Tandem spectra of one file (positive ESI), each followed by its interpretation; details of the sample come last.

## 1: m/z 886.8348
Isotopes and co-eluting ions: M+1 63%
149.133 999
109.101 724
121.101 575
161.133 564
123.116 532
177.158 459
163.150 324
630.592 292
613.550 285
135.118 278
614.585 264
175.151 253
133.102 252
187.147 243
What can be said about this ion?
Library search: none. No formula scored well. Small ions: 161.133 C12H17+, 109.101 C8H13+. Observed at 10.5 min. Energy setting: 20.

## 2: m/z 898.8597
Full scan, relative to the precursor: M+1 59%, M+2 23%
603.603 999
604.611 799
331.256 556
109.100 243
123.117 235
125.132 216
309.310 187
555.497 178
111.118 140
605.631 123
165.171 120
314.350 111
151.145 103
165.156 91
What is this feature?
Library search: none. No formula scored well. Small ions: 125.132 C9H17+. Observed at 10.5 min. Energy setting: 20.

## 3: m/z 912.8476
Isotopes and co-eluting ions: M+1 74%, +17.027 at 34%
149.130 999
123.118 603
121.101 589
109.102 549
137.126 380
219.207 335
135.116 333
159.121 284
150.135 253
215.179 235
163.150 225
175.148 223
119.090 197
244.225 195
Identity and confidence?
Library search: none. No formula scored well. Small ions: 109.102 C8H13+. Observed at 10.5 min. Energy setting: 20.

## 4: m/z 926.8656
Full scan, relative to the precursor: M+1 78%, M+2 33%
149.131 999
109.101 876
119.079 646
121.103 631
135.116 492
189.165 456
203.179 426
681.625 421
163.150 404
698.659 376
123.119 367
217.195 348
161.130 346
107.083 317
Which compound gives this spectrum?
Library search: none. No formula scored well. Small ions: 109.101 C8H13+. Observed at 10.5 min. Energy setting: 20.

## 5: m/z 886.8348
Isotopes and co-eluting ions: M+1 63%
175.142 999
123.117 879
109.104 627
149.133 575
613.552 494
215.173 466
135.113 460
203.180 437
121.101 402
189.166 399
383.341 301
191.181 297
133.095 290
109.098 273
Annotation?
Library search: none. No formula scored well. Observed at 10.5 min. Energy setting: 20.

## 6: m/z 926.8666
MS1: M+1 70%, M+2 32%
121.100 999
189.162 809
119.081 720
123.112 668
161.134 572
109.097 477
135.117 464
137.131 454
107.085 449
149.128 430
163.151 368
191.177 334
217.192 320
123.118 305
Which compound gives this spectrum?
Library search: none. No formula scored well. Small ions: 119.081 C4H11N2O2+. Observed at 10.5 min. Energy setting: 20.

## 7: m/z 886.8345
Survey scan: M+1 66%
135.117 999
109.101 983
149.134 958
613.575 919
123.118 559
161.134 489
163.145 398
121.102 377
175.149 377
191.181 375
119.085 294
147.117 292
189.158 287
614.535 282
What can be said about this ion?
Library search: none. No formula scored well. Small ions: 147.117 C11H15+, 119.085 C9H11+, 109.101 C8H13+. Observed at 10.5 min. Energy setting: 20.

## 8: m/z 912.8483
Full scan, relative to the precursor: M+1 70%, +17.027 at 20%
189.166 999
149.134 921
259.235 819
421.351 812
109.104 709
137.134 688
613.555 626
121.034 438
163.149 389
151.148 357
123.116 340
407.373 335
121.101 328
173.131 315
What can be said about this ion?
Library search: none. No formula scored well. Small ions: 163.149 C12H19+, 151.148 C11H19+. Observed at 10.5 min. Energy setting: 20.

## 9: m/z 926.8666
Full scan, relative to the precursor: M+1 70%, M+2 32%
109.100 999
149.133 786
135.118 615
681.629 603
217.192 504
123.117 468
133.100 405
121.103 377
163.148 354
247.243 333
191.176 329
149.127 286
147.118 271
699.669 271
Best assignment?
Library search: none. No formula scored well. Small ions: 147.118 C11H15+. Observed at 10.5 min. Energy setting: 20.

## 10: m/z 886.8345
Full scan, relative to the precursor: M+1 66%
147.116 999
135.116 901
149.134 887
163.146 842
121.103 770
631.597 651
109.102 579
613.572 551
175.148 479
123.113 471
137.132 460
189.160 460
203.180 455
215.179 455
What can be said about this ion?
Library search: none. No formula scored well. Small ions: 137.132 C10H17+, 109.102 C8H13+. Observed at 10.5 min. Energy setting: 20.

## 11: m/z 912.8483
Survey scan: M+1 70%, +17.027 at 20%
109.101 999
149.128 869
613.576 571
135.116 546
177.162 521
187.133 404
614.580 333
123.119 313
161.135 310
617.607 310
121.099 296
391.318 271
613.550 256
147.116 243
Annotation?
Best ion formula, uncertain: C63H110NO2+. Some main peaks are unassigned, so the spectrum may be mixed. Observed at 10.5 min. Energy setting: 20.

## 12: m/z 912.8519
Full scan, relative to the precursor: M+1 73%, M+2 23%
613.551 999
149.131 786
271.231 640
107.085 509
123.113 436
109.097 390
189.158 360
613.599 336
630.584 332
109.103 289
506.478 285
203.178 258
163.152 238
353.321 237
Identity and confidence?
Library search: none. No formula scored well. Observed at 10.5 min. Energy setting: 20.

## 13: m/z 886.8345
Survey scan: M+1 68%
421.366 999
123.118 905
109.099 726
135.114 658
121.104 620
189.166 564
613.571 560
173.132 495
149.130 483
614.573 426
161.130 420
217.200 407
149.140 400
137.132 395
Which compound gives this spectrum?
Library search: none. No formula scored well. Small ions: 137.132 C10H17+. Observed at 10.5 min. Energy setting: 20.

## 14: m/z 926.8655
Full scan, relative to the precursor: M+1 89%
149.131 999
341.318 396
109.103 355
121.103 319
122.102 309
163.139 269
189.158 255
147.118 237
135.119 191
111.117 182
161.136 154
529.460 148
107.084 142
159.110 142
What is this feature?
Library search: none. No formula scored well. Small ions: 147.118 C11H15+, 111.117 C8H15+. Observed at 10.5 min. Energy setting: 20.

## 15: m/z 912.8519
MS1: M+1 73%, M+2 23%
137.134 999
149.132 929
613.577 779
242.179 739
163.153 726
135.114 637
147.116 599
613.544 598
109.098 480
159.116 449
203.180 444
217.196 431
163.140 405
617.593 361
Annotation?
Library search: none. No formula scored well. Small ions: 159.116 C12H15+. Observed at 10.5 min. Energy setting: 20.

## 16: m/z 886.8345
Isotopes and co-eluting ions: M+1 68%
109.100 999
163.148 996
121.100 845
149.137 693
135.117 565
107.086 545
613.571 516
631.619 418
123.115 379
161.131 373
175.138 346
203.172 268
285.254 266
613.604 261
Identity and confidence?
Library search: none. No formula scored well. Small ions: 107.086 C8H11+. Observed at 10.5 min. Energy setting: 20.

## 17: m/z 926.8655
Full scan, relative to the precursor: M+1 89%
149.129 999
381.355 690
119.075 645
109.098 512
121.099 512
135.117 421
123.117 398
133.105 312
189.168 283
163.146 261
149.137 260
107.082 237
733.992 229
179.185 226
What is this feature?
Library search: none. No formula scored well. Observed at 10.5 min. Energy setting: 20.

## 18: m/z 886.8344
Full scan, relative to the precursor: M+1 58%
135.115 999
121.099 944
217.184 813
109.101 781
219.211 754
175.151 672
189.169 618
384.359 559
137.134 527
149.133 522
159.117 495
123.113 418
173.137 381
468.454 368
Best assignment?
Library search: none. No formula scored well. Small ions: 159.117 C12H15+, 109.101 C8H13+. Observed at 10.5 min. Energy setting: 20.

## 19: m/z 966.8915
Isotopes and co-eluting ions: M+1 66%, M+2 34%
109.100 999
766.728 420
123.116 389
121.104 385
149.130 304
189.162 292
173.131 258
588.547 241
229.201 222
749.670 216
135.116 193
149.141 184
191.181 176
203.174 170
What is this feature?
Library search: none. No formula scored well. Observed at 10.6 min. Energy setting: 20.

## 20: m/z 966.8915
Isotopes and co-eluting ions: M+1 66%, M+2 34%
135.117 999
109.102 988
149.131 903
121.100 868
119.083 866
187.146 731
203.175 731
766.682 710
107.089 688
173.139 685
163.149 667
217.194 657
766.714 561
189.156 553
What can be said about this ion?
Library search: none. No formula scored well. Small ions: 173.139 C7H17N4O+, 163.149 C12H19+, 109.102 C8H13+. Observed at 10.6 min. Energy setting: 20.

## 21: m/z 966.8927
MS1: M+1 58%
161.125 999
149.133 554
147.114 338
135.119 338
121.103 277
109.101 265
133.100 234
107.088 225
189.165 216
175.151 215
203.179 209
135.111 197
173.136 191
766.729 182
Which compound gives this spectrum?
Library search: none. No formula scored well. Small ions: 109.101 C8H13+. Observed at 10.6 min. Energy setting: 20.

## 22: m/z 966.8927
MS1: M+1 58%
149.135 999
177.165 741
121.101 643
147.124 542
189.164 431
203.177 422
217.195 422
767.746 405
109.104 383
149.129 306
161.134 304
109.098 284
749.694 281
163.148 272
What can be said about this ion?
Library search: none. No formula scored well. Small ions: 163.148 C12H19+, 147.124 C5H15N4O+. Observed at 10.6 min. Energy setting: 20.

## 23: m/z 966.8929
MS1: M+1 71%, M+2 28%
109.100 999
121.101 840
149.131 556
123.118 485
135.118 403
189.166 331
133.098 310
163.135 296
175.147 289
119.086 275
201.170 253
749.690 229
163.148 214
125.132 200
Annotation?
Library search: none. No formula scored well. Small ions: 125.132 C9H17+, 119.086 C9H11+. Observed at 10.6 min. Energy setting: 20.

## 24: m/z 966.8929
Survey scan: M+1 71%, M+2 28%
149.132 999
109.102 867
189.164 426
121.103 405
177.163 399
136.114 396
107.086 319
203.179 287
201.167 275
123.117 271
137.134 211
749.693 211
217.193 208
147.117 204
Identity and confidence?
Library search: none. No formula scored well. Small ions: 147.117 C11H15+, 109.102 C8H13+, 107.086 C8H11+. Observed at 10.6 min. Energy setting: 20.

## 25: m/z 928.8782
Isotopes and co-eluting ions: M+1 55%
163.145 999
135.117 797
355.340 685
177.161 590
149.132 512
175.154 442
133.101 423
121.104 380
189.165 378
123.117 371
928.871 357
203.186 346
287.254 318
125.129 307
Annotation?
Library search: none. No formula scored well. Observed at 10.6 min. Energy setting: 20.

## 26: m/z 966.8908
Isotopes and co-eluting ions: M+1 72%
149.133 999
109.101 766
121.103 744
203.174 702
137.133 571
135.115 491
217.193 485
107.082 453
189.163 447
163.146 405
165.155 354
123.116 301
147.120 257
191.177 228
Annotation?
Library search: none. No formula scored well. Small ions: 137.133 C10H17+, 109.101 C8H13+. Observed at 10.6 min. Energy setting: 20.

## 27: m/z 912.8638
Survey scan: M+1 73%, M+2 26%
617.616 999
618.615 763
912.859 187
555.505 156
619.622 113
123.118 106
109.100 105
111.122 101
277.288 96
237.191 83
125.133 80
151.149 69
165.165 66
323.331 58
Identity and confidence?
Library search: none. No formula scored well. Small ions: 165.165 C12H21+, 151.149 C11H19+, 125.133 C9H17+. Observed at 10.6 min. Energy setting: 20.

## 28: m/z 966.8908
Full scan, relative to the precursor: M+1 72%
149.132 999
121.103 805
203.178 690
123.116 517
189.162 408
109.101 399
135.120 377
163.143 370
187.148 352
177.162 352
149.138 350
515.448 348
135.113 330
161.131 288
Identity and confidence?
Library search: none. No formula scored well. Small ions: 163.143 C7H19N2O2+, 109.101 C8H13+. Observed at 10.6 min. Energy setting: 20.

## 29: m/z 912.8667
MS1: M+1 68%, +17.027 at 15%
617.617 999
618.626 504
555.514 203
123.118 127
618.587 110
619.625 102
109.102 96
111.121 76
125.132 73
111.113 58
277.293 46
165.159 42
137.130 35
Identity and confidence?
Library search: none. No formula scored well. Small ions: 125.132 C9H17+, 109.102 C8H13+. Observed at 10.7 min. Energy setting: 20.

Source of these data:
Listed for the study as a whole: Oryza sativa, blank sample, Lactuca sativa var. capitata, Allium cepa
Instrument: Waters Xevo G2 Q-Tof
Sample metadata: organism: Laurus nobilis; tissue: leaf
Study: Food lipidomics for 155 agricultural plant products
